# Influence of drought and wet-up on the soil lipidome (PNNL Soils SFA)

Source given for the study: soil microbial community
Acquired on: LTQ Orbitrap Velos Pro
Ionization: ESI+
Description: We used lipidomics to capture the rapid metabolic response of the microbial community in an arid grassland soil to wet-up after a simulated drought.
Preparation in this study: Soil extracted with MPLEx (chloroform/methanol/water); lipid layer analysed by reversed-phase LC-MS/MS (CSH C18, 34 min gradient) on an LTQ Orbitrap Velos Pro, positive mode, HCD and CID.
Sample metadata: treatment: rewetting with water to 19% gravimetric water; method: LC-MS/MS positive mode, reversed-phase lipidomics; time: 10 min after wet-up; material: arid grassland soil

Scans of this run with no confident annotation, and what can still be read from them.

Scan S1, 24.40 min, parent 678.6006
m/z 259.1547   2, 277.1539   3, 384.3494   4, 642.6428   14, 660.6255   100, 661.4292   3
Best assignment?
Ion formula probably C42H80NO5+. A better scan would help confirm this. Much of the strong signal is not assigned to this ion.

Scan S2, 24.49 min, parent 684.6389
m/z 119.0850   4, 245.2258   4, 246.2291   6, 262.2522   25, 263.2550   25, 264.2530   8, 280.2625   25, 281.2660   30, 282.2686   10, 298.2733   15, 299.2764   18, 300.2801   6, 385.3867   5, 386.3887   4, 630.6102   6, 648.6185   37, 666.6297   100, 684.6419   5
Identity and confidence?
Ion formula probably C42H84NO5+. What was isolated is the M+2 isotope of that ion.

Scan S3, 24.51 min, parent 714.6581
m/z 95.0850   6 C7H11+, 97.1007   4, 109.1008   5 C8H13+, 252.2682   17 C17H34N+, 264.2680   45 C18H34N+, 265.2520   21 C18H33O+, 278.2837   5 C19H36N+, 282.2786   100 C18H36NO+, 296.2942   11 C19H38NO+, 300.2891   35 C18H38NO2+, 314.3050   4 C19H40NO2+, 318.2995   6 C18H40NO3+, 340.2837   7 C20H38NO3+, 378.3735   4 C25H48NO+, 642.6166   5 C43H80NO2+, 660.6282   26 C43H82NO3+, 678.6378   48 C43H84NO4+, 696.6483   62 C43H86NO5+
Identity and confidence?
Tentatively the lipid Cer 43:0;O5 (C43H87NO6, [M+H]+). (p = 0.59)

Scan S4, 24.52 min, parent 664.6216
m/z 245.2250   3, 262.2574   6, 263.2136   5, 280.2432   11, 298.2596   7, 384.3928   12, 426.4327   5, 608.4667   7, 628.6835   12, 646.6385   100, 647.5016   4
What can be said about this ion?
Ion formula C42H82NO4+; adduct and structure open. A better scan would help confirm this. Much of the strong signal is not assigned to this ion.

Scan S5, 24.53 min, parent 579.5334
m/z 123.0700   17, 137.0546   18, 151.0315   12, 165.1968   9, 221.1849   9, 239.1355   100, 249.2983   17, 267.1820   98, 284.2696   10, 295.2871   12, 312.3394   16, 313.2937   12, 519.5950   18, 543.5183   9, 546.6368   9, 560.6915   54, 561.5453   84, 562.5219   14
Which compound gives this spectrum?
Ion formula C37H71O4+; adduct and structure open. A better scan would help confirm this.

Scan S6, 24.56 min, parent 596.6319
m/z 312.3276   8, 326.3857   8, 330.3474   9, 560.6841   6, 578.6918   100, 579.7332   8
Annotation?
Likely inorganic or metal-containing ion. A better scan would help confirm this. (p = 0.78)

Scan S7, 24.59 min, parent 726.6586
m/z 95.0851   15 C7H11+, 97.1007   8 C7H13+, 109.1008   12 C8H13+, 119.0852   8 C9H11+, 121.1007   9 C9H13+, 123.1164   8 C9H15+, 133.1009   9 C10H13+, 245.2260   18 C18H29+, 250.2526   10 C17H32N+, 262.2524   91 C18H32N+, 263.2365   26 C18H31O+, 280.2628   96 C18H34NO+, 298.2735   50 C18H36NO2+, 316.2838   10 C18H38NO3+, 338.2687   11 C20H36NO3+, 672.6286   31 C44H82NO3+, 690.6387   70 C44H84NO4+, 708.6495   100 C44H86NO5+
What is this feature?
Tentatively the lipid Cer 44:1;O5 (C44H87NO6, [M+H]+). (p = 0.69)

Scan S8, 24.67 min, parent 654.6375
m/z 95.0851   3, 109.1009   2, 252.2684   5 C17H34N+, 264.2681   37 C18H34N+, 265.2521   13 C18H33O+, 270.2788   2, 282.2787   56 C18H36NO+, 300.2892   61 C18H38NO2+, 318.2997   24 C18H40NO3+, 354.3727   17 C23H48NO+, 618.6179   21 C41H80NO2+, 636.6280   100 C41H82NO3+, 654.6357   4 precursor
Which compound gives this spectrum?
Likely the lipid Cer 41:0;O3 (C41H83NO4, [M+H]+). (p = 0.78)

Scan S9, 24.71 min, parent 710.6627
m/z 95.0850   4, 109.1008   3, 121.1008   2, 123.1165   2, 252.2682   10 C17H34N+, 264.2679   41 C18H34N+, 265.2520   18 C18H33O+, 270.2784   3, 282.2785   100 C18H36NO+, 300.2889   44 C18H38NO2+, 318.2992   6 C18H40NO3+, 434.3984   2, 440.4473   2, 452.4090   6 C28H54NO3+, 470.4552   3, 656.6331   6 C44H82NO2+, 674.6428   34 C44H84NO3+, 692.6537   80 C44H86NO4+
Identity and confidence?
Tentatively the lipid Cer 44:1;O4 (C44H87NO5, [M+H]+). (p = 0.58)

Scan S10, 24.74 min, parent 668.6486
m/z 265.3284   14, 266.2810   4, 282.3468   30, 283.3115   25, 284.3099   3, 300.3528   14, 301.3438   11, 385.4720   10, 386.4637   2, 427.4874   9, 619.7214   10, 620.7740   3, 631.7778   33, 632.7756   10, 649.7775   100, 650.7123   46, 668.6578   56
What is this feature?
Likely inorganic or metal-containing ion. A better scan would help confirm this. (p = 0.67)

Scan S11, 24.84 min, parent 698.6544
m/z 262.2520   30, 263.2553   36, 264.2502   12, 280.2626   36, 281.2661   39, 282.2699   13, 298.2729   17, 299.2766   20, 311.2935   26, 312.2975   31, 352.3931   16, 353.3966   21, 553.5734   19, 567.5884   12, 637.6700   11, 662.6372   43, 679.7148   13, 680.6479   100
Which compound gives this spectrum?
Ion formula probably C43H86NO5+. What was isolated is the M+2 isotope of that ion.

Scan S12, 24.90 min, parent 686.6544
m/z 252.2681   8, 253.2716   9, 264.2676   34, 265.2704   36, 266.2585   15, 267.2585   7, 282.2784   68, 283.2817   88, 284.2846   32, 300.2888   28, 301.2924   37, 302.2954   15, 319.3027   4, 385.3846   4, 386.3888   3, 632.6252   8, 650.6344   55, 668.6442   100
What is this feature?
Ion formula probably C42H86NO5+. What was isolated is the M+2 isotope of that ion.

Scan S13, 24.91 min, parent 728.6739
m/z 95.0852   10 C7H11+, 109.1009   9 C8H13+, 252.2685   10 C17H34N+, 264.2683   27 C18H34N+, 265.2527   13 C18H33O+, 280.2997   15 C19H38N+, 282.2789   63 C18H36NO+, 292.2998   44 C20H38N+, 293.2835   21 C20H37O+, 300.2896   22 C18H38NO2+, 310.3103   100 C20H40NO+, 311.3139   10, 328.3206   37 C20H42NO2+, 674.6437   34 C44H84NO3+, 692.6551   58 C44H86NO4+, 693.6584   14, 710.6654   75 C44H88NO5+, 711.6694   20
Identity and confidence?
Tentatively the lipid Cer 44:0;O5 (C44H89NO6, [M+H]+). (p = 0.56)

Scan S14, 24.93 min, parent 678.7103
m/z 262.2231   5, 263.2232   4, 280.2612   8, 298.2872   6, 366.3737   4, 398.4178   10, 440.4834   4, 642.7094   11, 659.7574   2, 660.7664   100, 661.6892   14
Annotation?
Likely inorganic or metal-containing ion. A better scan would help confirm this. (p = 0.77)

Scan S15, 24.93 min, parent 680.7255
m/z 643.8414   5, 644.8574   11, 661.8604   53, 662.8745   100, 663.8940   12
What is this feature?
Likely inorganic or metal-containing ion. (p = 0.65)
